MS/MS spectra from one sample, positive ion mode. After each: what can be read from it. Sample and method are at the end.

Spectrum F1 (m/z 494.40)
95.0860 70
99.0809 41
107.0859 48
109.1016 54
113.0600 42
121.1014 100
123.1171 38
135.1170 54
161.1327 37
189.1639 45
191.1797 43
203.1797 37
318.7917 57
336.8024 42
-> Small ions: 109.1016 C8H13+, 107.0859 C8H11+, 95.0860 C7H11+. No formula scored well. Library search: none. RT 555 s.

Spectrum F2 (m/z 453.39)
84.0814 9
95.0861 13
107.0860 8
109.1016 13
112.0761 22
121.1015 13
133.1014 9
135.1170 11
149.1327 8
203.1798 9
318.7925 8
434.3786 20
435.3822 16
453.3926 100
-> Best ion formula, uncertain: C31H50NO+. What was isolated is the M+1 isotope of that ion. Estimated probability 0.78. RT 564 s.

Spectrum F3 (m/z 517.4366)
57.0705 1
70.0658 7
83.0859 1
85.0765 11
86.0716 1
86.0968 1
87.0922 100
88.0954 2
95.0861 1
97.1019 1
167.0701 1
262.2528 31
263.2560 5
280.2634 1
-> Small ions: 87.0922 C4H11N2+, 85.0765 C4H9N2+, 70.0658 C4H8N+. No formula scored well. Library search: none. RT 546 s.

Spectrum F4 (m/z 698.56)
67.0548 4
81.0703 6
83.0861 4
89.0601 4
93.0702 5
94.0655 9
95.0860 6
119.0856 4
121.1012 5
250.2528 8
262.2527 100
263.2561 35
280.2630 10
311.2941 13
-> Small ions: 95.0860 C7H11+, 94.0655 C6H8N+, 93.0702 C7H9+, 81.0703 C6H9+. No formula scored well. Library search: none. RT 545 s.

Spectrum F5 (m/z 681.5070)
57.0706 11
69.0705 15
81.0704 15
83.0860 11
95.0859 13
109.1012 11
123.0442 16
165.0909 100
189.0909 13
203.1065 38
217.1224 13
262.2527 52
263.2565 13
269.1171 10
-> Small ions: 109.1012 C8H13+, 95.0859 C7H11+, 83.0860 C6H11+, 81.0704 C6H9+, 69.0705 C5H9+, 57.0706 C4H9+. No formula scored well. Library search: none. RT 548 s.

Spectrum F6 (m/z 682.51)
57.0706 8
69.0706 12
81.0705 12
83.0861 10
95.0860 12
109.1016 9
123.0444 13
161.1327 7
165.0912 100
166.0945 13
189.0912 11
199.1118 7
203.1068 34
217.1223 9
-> Small ions: 109.1016 C8H13+, 95.0860 C7H11+, 83.0861 C6H11+, 81.0705 C6H9+, 69.0706 C5H9+, 57.0706 C4H9+. No formula scored well. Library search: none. RT 548 s.

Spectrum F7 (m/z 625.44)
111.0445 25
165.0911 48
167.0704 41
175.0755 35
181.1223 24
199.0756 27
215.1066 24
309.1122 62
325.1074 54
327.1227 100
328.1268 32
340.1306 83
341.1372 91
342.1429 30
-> No formula scored well. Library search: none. RT 543 s.

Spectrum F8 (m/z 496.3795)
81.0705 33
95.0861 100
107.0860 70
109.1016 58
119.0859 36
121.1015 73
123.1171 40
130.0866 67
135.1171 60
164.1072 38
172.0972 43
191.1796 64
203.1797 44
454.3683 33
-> Small ions: 119.0859 C9H11+, 109.1016 C8H13+, 107.0860 C8H11+, 95.0861 C7H11+, 81.0705 C6H9+. No formula scored well. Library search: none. RT 538 s.

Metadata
Species: Euphorbiaceae
Instrument: Q-Exactive Plus
Preparation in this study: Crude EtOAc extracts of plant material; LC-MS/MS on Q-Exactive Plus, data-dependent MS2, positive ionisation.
Method: Q-Exactive Plus, ddMS2, positive mode
Extract: ethyl acetate
Material: plant crude extract
Setting: New Caledonia
Data set: New Caledonian Euphorbiaceae part2
